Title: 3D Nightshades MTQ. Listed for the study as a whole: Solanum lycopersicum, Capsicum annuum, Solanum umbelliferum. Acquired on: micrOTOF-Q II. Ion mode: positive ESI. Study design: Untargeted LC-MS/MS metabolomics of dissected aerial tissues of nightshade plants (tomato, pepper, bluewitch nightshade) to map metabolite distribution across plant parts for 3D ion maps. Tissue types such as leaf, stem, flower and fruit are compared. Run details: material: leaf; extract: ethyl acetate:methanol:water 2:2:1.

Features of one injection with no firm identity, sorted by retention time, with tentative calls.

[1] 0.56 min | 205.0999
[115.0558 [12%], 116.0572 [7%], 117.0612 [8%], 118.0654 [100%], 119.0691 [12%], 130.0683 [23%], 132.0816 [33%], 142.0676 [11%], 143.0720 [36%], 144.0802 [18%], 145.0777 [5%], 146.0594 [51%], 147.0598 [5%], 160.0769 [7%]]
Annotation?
[M+H]+ of C11H12N2O2, probably Tryptophan, NC(Cc1c[nH]c2ccccc12)C(=O)O. Class: Indoles and derivatives.
Peaks: 160.0769 C10H10NO+ (CH3NO lost); 146.0594 C9H8NO+ (C2H5NO lost); 144.0802 C10H10N+ (CH3NO2 lost); 132.0816 C9H10N+ (C2H3NO2 lost); 118.0654 C8H8N+ (C3H5NO2 lost); 115.0558 C9H7+ (C2H6N2O2 lost)
Possible structures for C11H12N2O2 [M+H]+ (probability): Tryptophan, NC(Cc1c[nH]c2ccccc12)C(=O)O: 0.71; none of these: 0.29

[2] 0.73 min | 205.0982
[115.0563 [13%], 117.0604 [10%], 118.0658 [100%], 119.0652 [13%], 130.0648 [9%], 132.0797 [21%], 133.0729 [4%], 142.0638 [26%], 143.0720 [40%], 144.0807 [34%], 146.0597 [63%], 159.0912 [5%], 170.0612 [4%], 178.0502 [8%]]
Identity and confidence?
[M+H]+ of C11H12N2O2, probably Tryptophan, NC(Cc1c[nH]c2ccccc12)C(=O)O. Class: Indoles and derivatives.
Peaks: 170.0612 C11H8NO+ (H2O + NH3 lost); 159.0912 C10H11N2+ tryptophan immonium; 146.0597 C9H8NO+ (C2H5NO lost); 144.0807 C10H10N+ (CH3NO2 lost); 142.0638 C10H8N+ (CH5NO2 lost); 132.0797 C9H10N+ (C2H3NO2 lost); 130.0648 C9H8N+ indolylmethyl (quinolinium); 118.0658 C8H8N+ (C3H5NO2 lost)
Possible structures for C11H12N2O2 [M+H]+ (probability): Tryptophan, NC(Cc1c[nH]c2ccccc12)C(=O)O: 0.71; none of these: 0.29

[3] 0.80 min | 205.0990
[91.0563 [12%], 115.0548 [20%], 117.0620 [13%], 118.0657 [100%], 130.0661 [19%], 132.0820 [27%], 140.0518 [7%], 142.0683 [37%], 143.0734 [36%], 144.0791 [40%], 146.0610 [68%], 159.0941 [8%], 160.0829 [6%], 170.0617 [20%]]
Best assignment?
[M+H]+ of C11H12N2O2, probably Tryptophan, NC(Cc1c[nH]c2ccccc12)C(=O)O. Class: Indoles and derivatives.
Peaks: 170.0617 C11H8NO+ (H2O + NH3 lost); 146.0610 C9H8NO+ (C2H5NO lost); 144.0791 C10H10N+ (CH3NO2 lost); 132.0820 C9H10N+ (C2H3NO2 lost); 130.0661 C9H8N+ indolylmethyl (quinolinium); 118.0657 C8H8N+ (C3H5NO2 lost); 115.0548 C9H7+ (C2H6N2O2 lost)
Possible structures for C11H12N2O2 [M+H]+ (probability): Tryptophan, NC(Cc1c[nH]c2ccccc12)C(=O)O: 0.72; none of these: 0.28

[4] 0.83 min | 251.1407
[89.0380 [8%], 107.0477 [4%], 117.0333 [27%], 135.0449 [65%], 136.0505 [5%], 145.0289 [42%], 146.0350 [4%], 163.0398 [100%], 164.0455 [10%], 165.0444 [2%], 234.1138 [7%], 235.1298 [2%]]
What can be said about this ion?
[M+H]+ of C13H18N2O3, probably Caffeoyl putrescin, NCCCCNC(=O)C=Cc1ccc(O)c(O)c1. Class: Cinnamic acids and derivatives.
Peaks: 234.1138 C13H16NO3+ (NH3 lost); 163.0398 C9H7O3+ caffeoyl acylium; 135.0449 C8H7O2+; 117.0333 C8H5O+; 107.0477 C7H7O+; 89.0380 C7H5+
Possible structures for C13H18N2O3 [M+H]+ (probability): Caffeoyl putrescin, NCCCCNC(=O)C=Cc1ccc(O)c(O)c1: 0.88; none of these: 0.12

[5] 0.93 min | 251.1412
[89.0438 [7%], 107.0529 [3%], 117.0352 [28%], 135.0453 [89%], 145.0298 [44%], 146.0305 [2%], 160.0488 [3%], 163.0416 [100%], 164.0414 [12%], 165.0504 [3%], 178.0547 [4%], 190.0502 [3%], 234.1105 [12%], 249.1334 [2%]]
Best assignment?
Best ion formula, uncertain: C13H19N2O3+. This scan alone may not settle the call. Much of the strong signal is not assigned to this ion.

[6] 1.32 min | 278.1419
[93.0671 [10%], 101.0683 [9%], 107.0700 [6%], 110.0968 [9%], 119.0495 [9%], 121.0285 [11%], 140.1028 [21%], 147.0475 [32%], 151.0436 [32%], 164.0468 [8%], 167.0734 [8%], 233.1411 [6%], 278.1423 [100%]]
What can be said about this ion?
Ion C15H20NO4+, likely [M+H]+ of C15H19NO4; structure open. This scan alone may not settle the call.
Peaks: 121.0285 C7H5O2+; 119.0495 C8H7O+; 110.0968 C7H12N+; 107.0700 C4H11O3+
Possible structures for C15H19NO4 [M+H]+ (probability): Convolidine, COc1cc(C(=O)OC2CC3CCC(C2)N3)ccc1O: 0.22; none of these: 0.78

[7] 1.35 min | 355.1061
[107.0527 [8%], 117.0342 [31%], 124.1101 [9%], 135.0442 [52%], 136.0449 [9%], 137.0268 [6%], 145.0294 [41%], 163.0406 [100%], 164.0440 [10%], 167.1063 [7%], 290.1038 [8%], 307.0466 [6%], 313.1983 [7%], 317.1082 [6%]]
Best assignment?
[M+H]+ of C16H18O9, probably Chlorogenic Acid, O=C(C=Cc1ccc(O)c(O)c1)OC1CC(O)(C(=O)O)CC(O)C1O. Class: Cinnamic acids and derivatives. This scan alone may not settle the call.
Peaks: 307.0466 C14H11O8+ (C2H8O lost); 167.1063 C10H15O2+; 163.0406 C9H7O3+ caffeoyl acylium; 145.0294 C9H5O2+; 135.0442 C8H7O2+; 117.0342 C8H5O+
Possible structures for C16H18O9 [M+H]+ (probability): Chlorogenic Acid, O=C(C=Cc1ccc(O)c(O)c1)OC1CC(O)(C(=O)O)CC(O)C1O: 0.74; Cryptochlorogenic acid, O=C(C=Cc1ccc(O)c(O)c1)OC1C(O)CC(O)(C(=O)O)CC1O: 0.03; none of these: 0.23

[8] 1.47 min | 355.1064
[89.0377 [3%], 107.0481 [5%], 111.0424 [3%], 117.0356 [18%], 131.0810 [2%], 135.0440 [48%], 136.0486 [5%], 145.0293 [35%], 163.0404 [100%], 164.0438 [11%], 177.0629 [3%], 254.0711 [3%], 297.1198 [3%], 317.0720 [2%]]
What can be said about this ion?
[M+H]+ of C16H18O9, probably Chlorogenic Acid, O=C(C=Cc1ccc(O)c(O)c1)OC1CC(O)(C(=O)O)CC(O)C1O. Class: Cinnamic acids and derivatives.
Peaks: 163.0404 C9H7O3+ caffeoyl acylium; 145.0293 C9H5O2+; 135.0440 C8H7O2+; 107.0481 C7H7O+
Possible structures for C16H18O9 [M+H]+ (probability): Chlorogenic Acid, O=C(C=Cc1ccc(O)c(O)c1)OC1CC(O)(C(=O)O)CC(O)C1O: 0.84; Cryptochlorogenic acid, O=C(C=Cc1ccc(O)c(O)c1)OC1C(O)CC(O)(C(=O)O)CC1O: 0.04; none of these: 0.12

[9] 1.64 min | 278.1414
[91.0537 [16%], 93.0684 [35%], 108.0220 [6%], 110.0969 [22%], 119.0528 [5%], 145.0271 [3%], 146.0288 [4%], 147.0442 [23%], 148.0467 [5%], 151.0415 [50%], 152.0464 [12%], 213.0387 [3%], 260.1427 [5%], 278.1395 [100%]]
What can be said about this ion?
[M+H]+ of C15H19NO4; best candidate, uncertain: Convolidine, COc1cc(C(=O)OC2CC3CCC(C2)N3)ccc1O. Class: Benzene and substituted derivatives.
Peaks: 278.1395 C15H20NO4+ (precursor); 147.0442 C9H7O2+; 145.0271 C9H5O2+; 110.0969 C7H12N+; 93.0684 C7H9+; 91.0537 C7H7+
Possible structures for C15H19NO4 [M+H]+ (probability): Convolidine, COc1cc(C(=O)OC2CC3CCC(C2)N3)ccc1O: 0.56; none of these: 0.44

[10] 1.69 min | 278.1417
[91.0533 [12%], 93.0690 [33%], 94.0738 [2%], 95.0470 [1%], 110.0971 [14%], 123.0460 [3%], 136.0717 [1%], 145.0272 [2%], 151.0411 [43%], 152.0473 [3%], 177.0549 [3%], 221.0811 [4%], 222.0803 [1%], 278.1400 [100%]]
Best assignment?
[M+H]+ of C15H19NO4; best candidate, uncertain: Convolidine, COc1cc(C(=O)OC2CC3CCC(C2)N3)ccc1O. Class: Benzene and substituted derivatives.
Peaks: 278.1400 C15H20NO4+ (precursor); 221.0811 C12H13O4+ (C3H7N lost); 177.0549 C10H9O3+; 145.0272 C9H5O2+; 123.0460 C7H7O2+; 110.0971 C7H12N+; 93.0690 C7H9+; 91.0533 C7H7+
Possible structures for C15H19NO4 [M+H]+ (probability): Convolidine, COc1cc(C(=O)OC2CC3CCC(C2)N3)ccc1O: 0.58; none of these: 0.42

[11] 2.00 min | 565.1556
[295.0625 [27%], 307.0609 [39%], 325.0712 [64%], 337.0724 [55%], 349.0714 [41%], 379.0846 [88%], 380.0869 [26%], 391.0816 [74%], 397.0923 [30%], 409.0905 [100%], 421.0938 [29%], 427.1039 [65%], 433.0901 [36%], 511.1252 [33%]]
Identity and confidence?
Composition C26H29O14+; not identified further. Class: Flavonoids.
Peaks: 511.1252 C26H23O11+ (3 H2O lost); 433.0901 C24H17O8+; 397.0923 C21H17O8+; 379.0846 C14H19O12+; 337.0724 C19H13O6+; 325.0712 C18H13O6+; 307.0609 C18H11O5+; 295.0625 C17H11O5+

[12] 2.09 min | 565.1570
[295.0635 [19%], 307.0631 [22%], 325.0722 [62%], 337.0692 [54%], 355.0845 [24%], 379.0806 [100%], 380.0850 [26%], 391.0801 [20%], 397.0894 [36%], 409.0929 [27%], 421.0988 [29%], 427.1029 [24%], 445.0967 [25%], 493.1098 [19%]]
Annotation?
Composition C26H29O14+; not identified further.
Peaks: 493.1098 C26H21O10+ (H8O4 lost); 427.1029 C22H19O9+; 421.0988 C16H21O13+; 397.0894 C21H17O8+; 337.0692 C19H13O6+; 325.0722 C18H13O6+

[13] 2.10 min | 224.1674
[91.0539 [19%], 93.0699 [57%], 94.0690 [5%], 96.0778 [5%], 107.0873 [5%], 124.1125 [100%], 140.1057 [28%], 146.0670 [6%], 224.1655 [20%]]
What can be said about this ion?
[M+H]+ of C13H21NO2; best candidate, uncertain: Tropigline, CC=C(C)C(=O)OC1CC2CCC(C1)N2C. Class: Tropane alkaloids.
Peaks: 224.1655 C13H22NO2+ (precursor); 140.1057 C8H14NO+ (C5H8O lost); 124.1125 C8H14N+; 107.0873 C8H11+; 93.0699 C7H9+; 91.0539 C7H7+
Possible structures for C13H21NO2 [M+H]+ (probability): Tropigline, CC=C(C)C(=O)OC1CC2CCC(C1)N2C: 0.51; CC=C(C)C(=O)OC12CCCC(CC1)N2C: 0.04; none of these: 0.45

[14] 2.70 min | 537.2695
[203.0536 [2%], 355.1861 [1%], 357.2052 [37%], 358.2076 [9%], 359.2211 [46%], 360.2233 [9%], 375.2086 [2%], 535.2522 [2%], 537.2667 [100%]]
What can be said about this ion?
Ion C26H42NaO10+, likely [M+Na]+ of C26H42O10; structure open.
Peaks: 537.2667 C26H42NaO10+ (precursor); 357.2052 C20H30NaO4+

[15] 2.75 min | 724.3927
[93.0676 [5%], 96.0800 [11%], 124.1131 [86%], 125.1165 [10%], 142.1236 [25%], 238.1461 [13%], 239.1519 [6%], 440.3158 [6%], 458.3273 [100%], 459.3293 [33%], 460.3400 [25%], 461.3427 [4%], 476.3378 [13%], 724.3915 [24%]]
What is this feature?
Best ion formula, uncertain: C37H58NO13+.
Peaks: 724.3915 C37H58NO13+ (precursor); 476.3378 C28H46NO5+; 460.3400 C28H46NO4+; 458.3273 C28H44NO4+; 440.3158 C28H42NO3+; 238.1461 C13H20NO3+; 142.1236 C8H16NO+; 124.1131 C8H14N+; 96.0800 C6H10N+

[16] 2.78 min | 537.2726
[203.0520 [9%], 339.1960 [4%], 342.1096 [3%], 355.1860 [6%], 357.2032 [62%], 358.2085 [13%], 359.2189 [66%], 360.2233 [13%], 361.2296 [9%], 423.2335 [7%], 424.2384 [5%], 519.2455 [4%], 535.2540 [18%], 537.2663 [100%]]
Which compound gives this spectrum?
Ion C26H42NaO10+, likely [M+Na]+ of C26H42O10; structure open.
Peaks: 537.2663 C26H42NaO10+ (precursor); 357.2032 C20H30NaO4+; 355.1860 C20H28NaO4+; 339.1960 C20H28NaO3+; 203.0520 C6H12NaO6+

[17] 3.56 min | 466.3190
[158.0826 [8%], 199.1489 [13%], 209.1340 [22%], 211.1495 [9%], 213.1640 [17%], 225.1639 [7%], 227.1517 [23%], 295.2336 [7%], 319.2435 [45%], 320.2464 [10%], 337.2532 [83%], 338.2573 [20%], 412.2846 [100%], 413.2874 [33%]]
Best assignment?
[M+H]+ of C26H43NO6; best candidate, uncertain: glycocholic acid, CC(CCC(=O)NCC(=O)O)C1CCC2C3C(O)CC4CC(O)CCC4(C)C3CC(O)C12C. Class: Steroids and steroid derivatives.
Peaks: 412.2846 C26H38NO3+ (3 H2O lost); 337.2532 C24H33O+; 319.2435 C24H31+; 225.1639 C17H21+; 213.1640 C16H21+; 211.1495 C16H19+; 209.1340 C16H17+; 199.1489 C15H19+; 158.0826 C7H12NO3+
Possible structures for C26H43NO6 [M+H]+ (probability): glycocholic acid, CC(CCC(=O)NCC(=O)O)C1CCC2C3C(O)CC4CC(O)CCC4(C)C3CC(O)C12C: 0.57; CC(CCC(=O)NCC(=O)O)C1CCC2C3(O)CCC4CC(O)CCC4(C)C3CC(O)C12C: 0.06; none of these: 0.37

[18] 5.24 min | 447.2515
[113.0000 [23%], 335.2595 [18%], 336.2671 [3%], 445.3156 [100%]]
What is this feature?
Composition C22H40O7P+; not identified further. This scan alone may not settle the call. Much of the strong signal is not assigned to this ion.

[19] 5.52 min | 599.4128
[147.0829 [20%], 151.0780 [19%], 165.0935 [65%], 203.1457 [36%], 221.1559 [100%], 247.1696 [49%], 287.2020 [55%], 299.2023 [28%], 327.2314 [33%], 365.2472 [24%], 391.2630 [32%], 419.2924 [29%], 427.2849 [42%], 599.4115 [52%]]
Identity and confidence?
Best ion formula, uncertain: C40H55O4+. Class: Prenol lipids.
Peaks: 599.4115 C40H55O4+ (precursor); 427.2849 C27H39O4+; 419.2924 C29H39O2+; 391.2630 C27H35O2+; 365.2472 C25H33O2+; 327.2314 C22H31O2+; 299.2023 C20H27O2+; 287.2020 C19H27O2+; 247.1696 C16H23O2+; 221.1559 C14H21O2+

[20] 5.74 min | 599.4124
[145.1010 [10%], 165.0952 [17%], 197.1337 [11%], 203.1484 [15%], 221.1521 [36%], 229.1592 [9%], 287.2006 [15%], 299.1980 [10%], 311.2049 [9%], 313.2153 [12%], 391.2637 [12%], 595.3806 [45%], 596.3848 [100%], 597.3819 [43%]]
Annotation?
Best ion formula, uncertain: C40H55O4+. This scan alone may not settle the call.

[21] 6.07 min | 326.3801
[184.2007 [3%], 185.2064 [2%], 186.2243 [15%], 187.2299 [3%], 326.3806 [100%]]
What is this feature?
Tentatively Didecyl-dimethylammonium, CCCCCCCCCC[N+](C)(C)CCCCCCCCCC or a related isomer (C22H48N, [M]+).

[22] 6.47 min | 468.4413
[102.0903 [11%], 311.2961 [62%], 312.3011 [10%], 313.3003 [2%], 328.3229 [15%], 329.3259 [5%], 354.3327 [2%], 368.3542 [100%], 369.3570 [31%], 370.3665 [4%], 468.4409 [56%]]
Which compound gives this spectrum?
Tentatively CCCCCCCCCCCCCCCCCC(=O)OCCN1C(C)(C)CC(O)CC1(C)C or a related isomer (C29H57NO3, [M+H]+).
Peaks: 468.4409 C29H58NO3+ (precursor); 370.3665 C23H48NO2+ (C6H10O lost); 368.3542 C23H46NO2+; 328.3229 C20H42NO2+; 311.2961 C20H39O2+; 102.0903 C5H12NO+
Possible structures for C29H57NO3 [M+H]+ (probability): CCCCCCCCCCCCCCCCCC(=O)OCCN1C(C)(C)CC(O)CC1(C)C: 0.63; none of these: 0.37

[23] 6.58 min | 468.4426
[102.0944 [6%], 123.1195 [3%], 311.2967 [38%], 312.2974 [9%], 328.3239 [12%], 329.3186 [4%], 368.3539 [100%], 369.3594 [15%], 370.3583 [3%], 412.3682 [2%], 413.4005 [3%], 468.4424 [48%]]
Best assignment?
Tentatively CCCCCCCCCCCCCCCCCC(=O)OCCN1C(C)(C)CC(O)CC1(C)C or a related isomer (C29H57NO3, [M+H]+). Class: Fatty Acyls.
Peaks: 468.4424 C29H58NO3+ (precursor); 368.3539 C23H46NO2+; 328.3239 C20H42NO2+; 311.2967 C20H39O2+
Possible structures for C29H57NO3 [M+H]+ (probability): CCCCCCCCCCCCCCCCCC(=O)OCCN1C(C)(C)CC(O)CC1(C)C: 0.63; none of these: 0.37

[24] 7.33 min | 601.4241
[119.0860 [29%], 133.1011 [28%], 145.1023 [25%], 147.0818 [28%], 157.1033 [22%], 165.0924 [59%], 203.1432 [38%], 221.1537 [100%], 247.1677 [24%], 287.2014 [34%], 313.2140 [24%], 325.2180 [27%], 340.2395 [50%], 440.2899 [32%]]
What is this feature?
Best ion formula, uncertain: C40H57O4+.
Peaks: 325.2180 C22H29O2+; 313.2140 C21H29O2+; 287.2014 C19H27O2+; 247.1677 C16H23O2+; 221.1537 C14H21O2+; 203.1432 C14H19O+; 165.0924 C10H13O2+; 147.0818 C10H11O+; 145.1023 C11H13+; 133.1011 C10H13+; 119.0860 C9H11+

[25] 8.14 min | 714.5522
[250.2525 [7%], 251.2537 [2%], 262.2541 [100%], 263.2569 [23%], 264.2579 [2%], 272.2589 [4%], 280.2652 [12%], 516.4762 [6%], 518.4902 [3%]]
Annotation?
A weak lead: HexCer 34:2;O3, C40H75NO9, [M+H]+.
Peaks: 516.4762 C34H62NO2+; 280.2652 C18H34NO+; 262.2541 C18H32N+; 250.2525 C17H32N+

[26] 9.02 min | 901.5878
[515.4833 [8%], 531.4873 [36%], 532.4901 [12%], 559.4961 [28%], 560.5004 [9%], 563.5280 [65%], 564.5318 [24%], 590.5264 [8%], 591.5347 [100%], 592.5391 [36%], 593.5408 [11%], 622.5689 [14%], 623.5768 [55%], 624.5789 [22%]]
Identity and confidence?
Best ion formula, uncertain: C56H77N4O6+. This scan alone may not settle the call.

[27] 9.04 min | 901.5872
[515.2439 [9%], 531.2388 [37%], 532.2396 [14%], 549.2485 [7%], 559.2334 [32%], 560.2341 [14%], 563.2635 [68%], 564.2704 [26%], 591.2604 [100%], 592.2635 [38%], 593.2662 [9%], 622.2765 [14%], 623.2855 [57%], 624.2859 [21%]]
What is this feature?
Best ion formula, uncertain: C56H77N4O6+. This scan alone may not settle the call.
Peaks: 623.2855 C36H39N4O6+; 591.2604 C35H35N4O5+; 564.2704 C36H38NO5+; 563.2635 C34H35N4O4+; 559.2334 C34H31N4O4+; 549.2485 C33H33N4O4+; 531.2388 C33H31N4O3+
Possible structures for C56H76N4O6 [M+H]+ (probability): C=CC1=C(C)C2=NC1=CC1=NC(=CC3=C(C)C4=C(O)C(OC)(C(=O)OC)C(=C5NC(=C2)C(C)C5CCC(=O)OCC=C(C)CCCC(C)CCCC(C)CCCC(C)C)C4=N3)C(CC)=C1C: 0.12; none of these: 0.88

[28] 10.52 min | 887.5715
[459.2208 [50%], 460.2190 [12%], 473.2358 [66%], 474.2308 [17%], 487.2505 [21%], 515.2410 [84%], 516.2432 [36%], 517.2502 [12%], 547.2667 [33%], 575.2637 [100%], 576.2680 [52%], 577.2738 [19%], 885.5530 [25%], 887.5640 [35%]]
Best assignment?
Best ion formula, uncertain: C55H75N4O6+.
Peaks: 887.5640 C55H75N4O6+ (precursor); 576.2680 C37H38NO5+; 575.2637 C35H35N4O4+; 547.2667 C34H35N4O3+; 474.2308 C29H32NO5+

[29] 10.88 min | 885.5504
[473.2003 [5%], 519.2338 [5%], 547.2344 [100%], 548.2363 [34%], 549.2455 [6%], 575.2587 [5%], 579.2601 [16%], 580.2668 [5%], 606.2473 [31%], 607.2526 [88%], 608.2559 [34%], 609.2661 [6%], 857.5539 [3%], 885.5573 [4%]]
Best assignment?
Ion C55H73N4O6+, likely [M+H]+ of C55H72N4O6; structure open. Class: Tetrapyrroles and derivatives.
Peaks: 885.5573 C55H73N4O6+ (precursor); 609.2661 C35H37N4O6+; 607.2526 C35H35N4O6+; 580.2668 C36H38NO6+; 579.2601 C34H35N4O5+; 549.2455 C33H33N4O4+; 547.2344 C33H31N4O4+
Possible structures for C55H72N4O6 [M+H]+ (probability): C=CC1=C(C)C2=NC1=CC1=NC(=C(CC)C1=CO)C=c1[nH]c3c(c1C)C(=O)C(C(=O)OC)C=3C1=NC(=C2)C(C)C1CCC(=O)OCC=C(C)CCCC(C)CCCC(C)CCCC(C)C: 0.30; C=CC1=C(C)C2=NC1=CC1=NC(=CC3=NC4=C(C5=NC(=C2)C(C)C5CCC(=O)OCC=C(C)CCCC(C)CCCC(C)CCCC(C)C)C(O)(C(=O)OC)C(=O)C4=C3C)C(CC)=C1C: 0.07; C=CC1=C2C=C3N=C(C=c4[nH]c5c(c4C)C(=O)C(C(=O)OC)C=5C4=NC(=CC(=N2)C1=CO)C(C)C4CCC(=O)OCC=C(C)CCCC(C)CCCC(C)CCCC(C)C)C(CC)=C3C: 0.04; none of these: 0.59

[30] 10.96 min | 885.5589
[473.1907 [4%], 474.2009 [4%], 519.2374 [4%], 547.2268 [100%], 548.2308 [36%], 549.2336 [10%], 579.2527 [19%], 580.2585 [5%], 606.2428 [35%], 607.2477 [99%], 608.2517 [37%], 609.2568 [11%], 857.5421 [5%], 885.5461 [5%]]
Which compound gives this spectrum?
Ion C55H73N4O6+, likely [M+H]+ of C55H72N4O6; structure open. Class: Tetrapyrroles and derivatives.
Peaks: 885.5461 C55H73N4O6+ (precursor); 579.2527 C35H35N2O6+; 547.2268 C34H31N2O5+; 519.2374 C32H31N4O3+
Possible structures for C55H72N4O6 [M+H]+ (probability): C=CC1=C(C)C2=NC1=CC1=NC(=C(CC)C1=CO)C=c1[nH]c3c(c1C)C(=O)C(C(=O)OC)C=3C1=NC(=C2)C(C)C1CCC(=O)OCC=C(C)CCCC(C)CCCC(C)CCCC(C)C: 0.30; C=CC1=C(C)C2=NC1=CC1=NC(=CC3=NC4=C(C5=NC(=C2)C(C)C5CCC(=O)OCC=C(C)CCCC(C)CCCC(C)CCCC(C)C)C(O)(C(=O)OC)C(=O)C4=C3C)C(CC)=C1C: 0.07; C=CC1=C2C=C3N=C(C=c4[nH]c5c(c4C)C(=O)C(C(=O)OC)C=5C4=NC(=CC(=N2)C1=CO)C(C)C4CCC(=O)OCC=C(C)CCCC(C)CCCC(C)CCCC(C)C)C(CC)=C3C: 0.04; none of these: 0.59
